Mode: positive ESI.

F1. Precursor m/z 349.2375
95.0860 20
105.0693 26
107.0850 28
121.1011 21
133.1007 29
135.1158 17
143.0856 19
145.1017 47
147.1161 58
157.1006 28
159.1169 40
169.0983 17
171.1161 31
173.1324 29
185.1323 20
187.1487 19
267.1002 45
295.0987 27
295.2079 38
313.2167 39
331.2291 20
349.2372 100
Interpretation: [M+H]+ of C21H32O4; best candidate, uncertain: Alfadolone, CC12CC(=O)C3C(CCC4CC(O)CCC43C)C1CCC2C(=O)CO. (p = 0.52). tR 269 s.
Chance of each structure for C21H32O4 [M+H]+: Alfadolone, CC12CC(=O)C3C(CCC4CC(O)CCC43C)C1CCC2C(=O)CO (0.52); CC(=O)C1(O)CCC2C3CCC4CC(O)CCC4(C)C3C(=O)CC21C (0.08); other (0.40)
Peak assignments: 349.2372 C21H33O4+ (precursor); 313.2167 C21H29O2+ (2 H2O lost); 185.1323 C14H17+; 173.1324 C13H17+; 171.1161 C13H15+; 159.1169 C12H15+; 157.1006 C12H13+; 147.1161 C11H15+; 145.1017 C11H13+; 143.0856 C11H11+; 135.1158 C10H15+; 133.1007 C10H13+; 121.1011 C9H13+; 107.0850 C8H11+; 105.0693 C8H9+; 95.0860 C7H11+

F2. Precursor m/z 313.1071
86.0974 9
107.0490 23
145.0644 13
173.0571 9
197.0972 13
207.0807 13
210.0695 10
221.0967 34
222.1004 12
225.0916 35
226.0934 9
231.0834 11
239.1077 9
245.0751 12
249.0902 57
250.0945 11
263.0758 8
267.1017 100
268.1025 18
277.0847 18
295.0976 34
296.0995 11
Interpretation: Ion C18H17O5+, likely [M+H]+ of C18H16O5; structure open. (p = 0.87). tR 271 s.
Peak assignments: 277.0847 C18H13O3+ (2 H2O lost); 267.1017 C17H15O3+ (CH2O2 lost); 249.0902 C17H13O2+ (CH2O2 + H2O lost); 225.0916 C15H13O2+ (C3H4O3 lost); 221.0967 C16H13O+ (C2H4O4 lost); 207.0807 C15H11O+; 145.0644 C10H9O+; 107.0490 C7H7O+

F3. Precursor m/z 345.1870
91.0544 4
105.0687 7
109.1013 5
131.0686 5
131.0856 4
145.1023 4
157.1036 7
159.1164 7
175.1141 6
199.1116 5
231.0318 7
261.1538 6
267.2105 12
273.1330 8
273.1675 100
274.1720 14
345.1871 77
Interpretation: Ion C15H30NaO7+, likely [M+Na]+ of C15H30O7; structure open. (p = 0.84). tR 276 s.
Chance of each structure for C15H30O7 [M+Na]+: CCCCOCCOCCOCCOCCOCCC(=O)O (0.48); CC(O)COC(C)COC(C)COC(C)COCCC(=O)O (0.08); other (0.44)
Peak assignments: 345.1871 C15H30NaO7+ (precursor); 159.1164 C12H15+; 131.0856 C10H11+; 109.1013 C8H13+; 105.0687 C8H9+; 91.0544 C7H7+

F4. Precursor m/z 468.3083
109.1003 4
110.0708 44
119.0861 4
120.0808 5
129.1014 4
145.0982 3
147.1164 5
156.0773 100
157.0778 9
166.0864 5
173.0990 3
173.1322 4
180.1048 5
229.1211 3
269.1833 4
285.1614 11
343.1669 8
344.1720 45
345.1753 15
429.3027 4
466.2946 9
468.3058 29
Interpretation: Best ion formula, uncertain: C24H42N3O6+. This scan alone may not settle the call. (p = 0.76). tR 277 s.
Chance of each structure for C24H41N3O6 [M+H]+: CCCCCCCCC1OOC(CCCCCCCC(=O)NC(Cc2cnc[nH]2)C(=O)O)O1 (in silico) (0.14); other (0.86)
Peak assignments: 468.3058 C24H42N3O6+ (precursor); 269.1833 C14H25N2O3+; 166.0864 C9H12NO2+; 147.1164 C11H15+; 120.0808 C8H10N+; 119.0861 C9H11+; 110.0708 C5H8N3+

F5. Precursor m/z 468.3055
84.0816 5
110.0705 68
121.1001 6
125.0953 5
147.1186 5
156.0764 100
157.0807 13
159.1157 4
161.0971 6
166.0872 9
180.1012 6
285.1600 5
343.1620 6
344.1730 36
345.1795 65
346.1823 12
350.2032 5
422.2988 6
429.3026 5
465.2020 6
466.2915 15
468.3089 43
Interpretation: Ion C24H42N3O6+, likely [M+H]+ of C24H41N3O6; structure open. This scan alone may not settle the call. (p = 0.72). tR 279 s.
Chance of each structure for C24H41N3O6 [M+H]+: CCCCCCCCC1OOC(CCCCCCCC(=O)NC(Cc2cnc[nH]2)C(=O)O)O1 (in silico) (0.14); other (0.86)
Peak assignments: 468.3089 C24H42N3O6+ (precursor); 422.2988 C23H40N3O4+ (CH2O2 lost); 180.1012 C10H14NO2+; 159.1157 C12H15+; 156.0764 C6H10N3O2+; 125.0953 C8H13O+; 121.1001 C9H13+; 110.0705 C5H8N3+

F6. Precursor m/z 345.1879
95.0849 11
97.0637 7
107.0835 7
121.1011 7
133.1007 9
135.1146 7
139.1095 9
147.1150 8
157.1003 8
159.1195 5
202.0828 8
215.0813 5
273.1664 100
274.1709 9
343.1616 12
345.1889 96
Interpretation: Ion C15H30NaO7+, likely [M+Na]+ of C15H30O7; structure open. This scan alone may not settle the call. (p = 0.87). tR 284 s.
Chance of each structure for C15H30O7 [M+Na]+: CC(O)COC(C)COC(C)COC(C)COCCC(=O)O (0.18); CC(O)COC(C)COC(C)COC(C)COC(C)C(=O)O (in silico) (0.10); CCCCOCCOCCOCCOCCOCCC(=O)O (0.06); other (0.66)
Peak assignments: 345.1889 C15H30NaO7+ (precursor); 273.1664 C12H26NaO5+ (C3H4O2 lost); 157.1003 C12H13+; 139.1095 C7H16NaO+; 133.1007 C10H13+; 121.1011 C9H13+; 97.0637 C6H9O+; 95.0849 C7H11+

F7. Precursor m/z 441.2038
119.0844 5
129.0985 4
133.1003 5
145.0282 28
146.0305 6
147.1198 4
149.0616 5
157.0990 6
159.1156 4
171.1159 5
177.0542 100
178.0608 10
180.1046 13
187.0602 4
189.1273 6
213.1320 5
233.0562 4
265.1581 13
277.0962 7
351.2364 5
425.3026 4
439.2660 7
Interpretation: [M+H]+ of C24H28N2O6, probably Diferuloyl putrescine, COc1cc(C=CC(=O)NCCCCNC(=O)C=Cc2ccc(O)c(OC)c2)ccc1O. Class: Cinnamic acids and derivatives. (p = 0.80). tR 285 s.
Chance of each structure for C24H28N2O6 [M+H]+: Diferuloyl putrescine, COc1cc(C=CC(=O)NCCCCNC(=O)C=Cc2ccc(O)c(OC)c2)ccc1O (0.80); other (0.20)
Peak assignments: 277.0962 C17H13N2O2+; 265.1581 C19H21O+; 233.0562 C11H9N2O4+; 189.1273 C13H17O+; 187.0602 C8H11O5+; 178.0608 C10H10O3+•; 177.0542 C10H9O3+ feruloyl acylium; 171.1159 C13H15+; 159.1156 C12H15+; 145.0282 C9H5O2+; 133.1003 C10H13+; 119.0844 C9H11+

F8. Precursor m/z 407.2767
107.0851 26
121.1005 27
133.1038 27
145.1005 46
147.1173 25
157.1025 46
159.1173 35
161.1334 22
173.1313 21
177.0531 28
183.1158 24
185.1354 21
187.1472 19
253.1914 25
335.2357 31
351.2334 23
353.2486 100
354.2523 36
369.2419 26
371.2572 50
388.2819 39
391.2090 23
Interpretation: Best ion formula, uncertain: C24H39O5+. tR 290 s.

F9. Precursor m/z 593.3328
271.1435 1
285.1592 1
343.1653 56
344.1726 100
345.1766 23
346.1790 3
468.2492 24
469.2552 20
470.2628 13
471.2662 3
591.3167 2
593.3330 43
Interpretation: Ion C33H45N4O6+, likely [M+H]+ of C33H44N4O6; structure open. Class: Tetrapyrroles and derivatives. (p = 0.73). tR 290 s.
Chance of each structure for C33H44N4O6 [M+H]+: CCC1=C(C)C(Cc2[nH]c(C=C3N=C(CC4NC(=O)C(C)C4CC)C(C)=C3CCC(=O)O)c(CCC(=O)O)c2C)NC1=O (in silico) (0.16); other (0.84)
Peak assignments: 593.3330 C33H45N4O6+ (precursor); 470.2628 C26H36N3O5+; 469.2552 C28H37O6+; 344.1726 C22H22N3O+; 343.1653 C19H23N2O4+

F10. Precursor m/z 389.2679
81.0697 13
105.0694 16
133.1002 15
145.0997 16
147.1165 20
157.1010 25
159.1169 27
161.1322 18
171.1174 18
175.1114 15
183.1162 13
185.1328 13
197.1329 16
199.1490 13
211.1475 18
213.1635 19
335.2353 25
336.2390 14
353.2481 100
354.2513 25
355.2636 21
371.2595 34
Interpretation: [M+H-2H2O]+ of C24H40O6; probably CC(CCC(=O)O)C1CCC2C3C(O)C(O)C4CC(O)CCC4(C)C3CC(O)C12C or a near isomer. Class: Steroids and steroid derivatives. (p = 0.81). tR 297 s.
Chance of each structure: 3beta,7alpha,12alpha-Trihydroxychol-5-en-24-oic Acid, CC(CCC(=O)O)C1CCC2C3C(O)C=C4CC(O)CCC4(C)C3CC(O)C12C as [M+H-H2O]+ (0.11); CC(CCC(=O)O)C1CCC2C3C(O)C(O)C4CC(O)CCC4(C)C3CC(O)C12C as [M+H-2H2O]+ (0.05); CC(CCC(=O)O)C1CCC2C3C(=O)C(O)C4CC(O)CCC4(C)C3CCC12C as [M+H-H2O]+ (0.04); other (0.80)
Peak assignments: 353.2481 C24H33O2+ (2 H2O lost); 335.2353 C24H31O+ (3 H2O lost); 213.1635 C16H21+; 211.1475 C16H19+; 197.1329 C15H17+; 185.1328 C14H17+; 183.1162 C14H15+; 175.1114 C12H15O+; 161.1322 C12H17+; 159.1169 C12H15+; 157.1010 C12H13+; 147.1165 C11H15+; 145.0997 C11H13+; 133.1002 C10H13+; 105.0694 C8H9+; 81.0697 C6H9+

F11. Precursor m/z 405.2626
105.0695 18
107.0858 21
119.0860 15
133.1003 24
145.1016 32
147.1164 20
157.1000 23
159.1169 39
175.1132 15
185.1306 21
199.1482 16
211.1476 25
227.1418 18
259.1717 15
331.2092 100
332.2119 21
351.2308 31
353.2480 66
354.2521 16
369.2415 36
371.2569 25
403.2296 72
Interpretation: Composition C24H37O5+; not identified further. tR 306 s.

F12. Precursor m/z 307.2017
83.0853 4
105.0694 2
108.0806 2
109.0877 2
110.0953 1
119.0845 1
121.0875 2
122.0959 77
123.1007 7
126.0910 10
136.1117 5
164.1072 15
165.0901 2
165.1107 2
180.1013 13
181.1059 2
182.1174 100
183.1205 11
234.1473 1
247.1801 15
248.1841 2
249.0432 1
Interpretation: Best ion formula, uncertain: C17H27N2O3+. (p = 0.51). tR 308 s.
Peak assignments: 247.1801 C15H23N2O+ (C2H4O2 lost); 182.1174 C10H16NO2+; 180.1013 C10H14NO2+; 164.1072 C10H14NO+; 136.1117 C9H14N+; 126.0910 C7H12NO+; 122.0959 C8H12N+; 83.0853 C6H11+

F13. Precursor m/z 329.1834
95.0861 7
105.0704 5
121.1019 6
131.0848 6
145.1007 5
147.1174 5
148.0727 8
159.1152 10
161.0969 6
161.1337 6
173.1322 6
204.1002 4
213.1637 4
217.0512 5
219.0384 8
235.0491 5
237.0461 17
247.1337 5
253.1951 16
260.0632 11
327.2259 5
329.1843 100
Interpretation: By mass alone: 173.1322 C13H17+, 145.1007 C11H13+, 131.0848 C10H11+, 105.0704 C8H9+, 95.0861 C7H11+. tR 308 s.

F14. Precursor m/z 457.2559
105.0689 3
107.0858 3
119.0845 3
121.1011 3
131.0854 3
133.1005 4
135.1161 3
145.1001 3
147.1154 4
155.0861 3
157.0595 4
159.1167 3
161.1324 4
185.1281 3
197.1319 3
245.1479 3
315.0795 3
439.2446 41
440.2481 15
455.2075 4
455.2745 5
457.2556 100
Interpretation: Best ion formula, uncertain: C25H38NaO6+. (p = 0.80). tR 314 s.
Peak assignments: 457.2556 C25H38NaO6+ (precursor); 439.2446 C25H36NaO5+ (H2O lost); 197.1319 C15H17+; 161.1324 C12H17+; 159.1167 C12H15+; 147.1154 C11H15+; 145.1001 C11H13+; 135.1161 C10H15+; 133.1005 C10H13+; 131.0854 C10H11+; 121.1011 C9H13+; 119.0845 C9H11+; 107.0858 C8H11+; 105.0689 C8H9+

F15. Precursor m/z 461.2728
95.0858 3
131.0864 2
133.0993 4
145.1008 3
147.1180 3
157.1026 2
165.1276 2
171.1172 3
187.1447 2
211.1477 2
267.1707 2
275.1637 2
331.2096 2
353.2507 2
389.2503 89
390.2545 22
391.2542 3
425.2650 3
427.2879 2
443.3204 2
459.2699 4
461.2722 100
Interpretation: Ion C21H42NaO9+, likely [M+Na]+ of C21H42O9; structure open. (p = 0.74). tR 322 s.
Chance of each structure for C21H42O9 [M+Na]+: CC(O)COC(C)COC(C)COC(C)COC(C)COC(C)COCCC(=O)O (0.24); CC(O)COC(C)COC(C)COC(C)COC(C)COC(C)COC(C)C(=O)O (in silico) (0.11); other (0.65)

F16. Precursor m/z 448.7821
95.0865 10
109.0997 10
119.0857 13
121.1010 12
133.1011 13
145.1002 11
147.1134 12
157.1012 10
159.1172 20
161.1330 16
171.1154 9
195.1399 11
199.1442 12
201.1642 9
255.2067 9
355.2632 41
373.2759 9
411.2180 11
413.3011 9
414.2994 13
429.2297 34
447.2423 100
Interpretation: By mass alone: 159.1172 C12H15+, 157.1012 C12H13+, 145.1002 C11H13+, 133.1011 C10H13+, 121.1010 C9H13+, 119.0857 C9H11+. tR 340 s.

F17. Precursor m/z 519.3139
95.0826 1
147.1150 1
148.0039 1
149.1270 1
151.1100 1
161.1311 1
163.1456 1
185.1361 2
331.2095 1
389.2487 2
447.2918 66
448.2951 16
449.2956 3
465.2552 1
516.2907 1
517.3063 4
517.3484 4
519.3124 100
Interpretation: Ion C24H48NaO10+, likely [M+Na]+ of C24H48O10; structure open. Class: Carboxylic acids and derivatives. (p = 0.83). tR 343 s.
Chance of each structure for C24H48O10 [M+Na]+: CC(O)COC(C)COC(C)COC(C)COC(C)COC(C)COC(C)COCCC(=O)O (0.22); CC(O)COC(C)COC(C)COC(C)COC(C)COC(C)COC(C)COC(C)C(=O)O (in silico) (0.04); CCCCCCCOCCOCCOCCOCCOCCOCCOCCOCCC(=O)O (0.03); CC(CO)OCC(C)OCC(C)OCC(C)OCC(C)OCC(C)OCC(C)OCCC(=O)O (in silico) (0.03); other (0.68)

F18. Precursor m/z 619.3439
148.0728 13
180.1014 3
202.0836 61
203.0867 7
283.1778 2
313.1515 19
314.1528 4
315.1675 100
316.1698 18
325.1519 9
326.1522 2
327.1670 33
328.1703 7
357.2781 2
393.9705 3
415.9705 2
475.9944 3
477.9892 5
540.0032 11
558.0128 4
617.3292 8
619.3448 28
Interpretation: [M+Na]+ of C33H48N4O6, probably Stercobilinogen, CCC1C(=O)NC(Cc2[nH]c(Cc3[nH]c(CC4NC(=O)C(C)C4CC)c(C)c3CCC(=O)O)c(CCC(=O)O)c2C)C1C. (p = 0.71). tR 364 s.
Chance of each structure for C33H48N4O6 [M+Na]+: Stercobilinogen, CCC1C(=O)NC(Cc2[nH]c(Cc3[nH]c(CC4NC(=O)C(C)C4CC)c(C)c3CCC(=O)O)c(CCC(=O)O)c2C)C1C (0.71); other (0.29)
Peak assignments: 619.3448 C33H48N4NaO6+ (precursor); 202.0836 C10H13NNaO2+; 148.0728 C7H11NNaO+

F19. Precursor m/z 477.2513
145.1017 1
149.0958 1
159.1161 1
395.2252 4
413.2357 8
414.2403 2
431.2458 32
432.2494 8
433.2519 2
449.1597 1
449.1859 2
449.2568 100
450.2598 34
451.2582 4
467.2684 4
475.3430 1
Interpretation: Precursor loses CO to 449.2568, CH2O2 to 431.2458. tR 364 s.

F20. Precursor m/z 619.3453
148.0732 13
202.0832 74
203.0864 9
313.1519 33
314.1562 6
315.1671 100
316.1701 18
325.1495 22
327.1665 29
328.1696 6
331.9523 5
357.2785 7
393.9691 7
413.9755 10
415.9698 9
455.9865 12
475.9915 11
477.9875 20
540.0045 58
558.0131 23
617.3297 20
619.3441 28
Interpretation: [M+Na]+ of C33H48N4O6, probably Stercobilinogen, CCC1C(=O)NC(Cc2[nH]c(Cc3[nH]c(CC4NC(=O)C(C)C4CC)c(C)c3CCC(=O)O)c(CCC(=O)O)c2C)C1C. (p = 0.70). tR 371 s.
Chance of each structure for C33H48N4O6 [M+Na]+: Stercobilinogen, CCC1C(=O)NC(Cc2[nH]c(Cc3[nH]c(CC4NC(=O)C(C)C4CC)c(C)c3CCC(=O)O)c(CCC(=O)O)c2C)C1C (0.70); other (0.30)
Peak assignments: 619.3441 C33H48N4NaO6+ (precursor); 357.2785 C24H37O2+; 202.0832 C10H13NNaO2+; 148.0732 C7H11NNaO+

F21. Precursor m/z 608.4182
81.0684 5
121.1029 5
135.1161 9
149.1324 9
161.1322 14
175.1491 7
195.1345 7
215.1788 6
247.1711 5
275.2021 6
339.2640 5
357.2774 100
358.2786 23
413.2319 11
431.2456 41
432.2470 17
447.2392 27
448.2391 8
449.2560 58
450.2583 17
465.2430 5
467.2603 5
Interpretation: By mass alone: 161.1322 C12H17+, 149.1324 C11H17+, 135.1161 C10H15+. tR 373 s.

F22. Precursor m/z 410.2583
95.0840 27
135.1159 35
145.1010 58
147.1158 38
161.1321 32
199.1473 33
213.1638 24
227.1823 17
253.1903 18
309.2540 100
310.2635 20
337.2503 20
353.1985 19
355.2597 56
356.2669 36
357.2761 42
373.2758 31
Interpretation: By mass alone: 161.1321 C12H17+, 147.1158 C11H15+, 145.1010 C11H13+, 135.1159 C10H15+. tR 381 s.

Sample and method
Organism: Rattus norvegicus
Acquired on: impact
Material: cecal content
Method: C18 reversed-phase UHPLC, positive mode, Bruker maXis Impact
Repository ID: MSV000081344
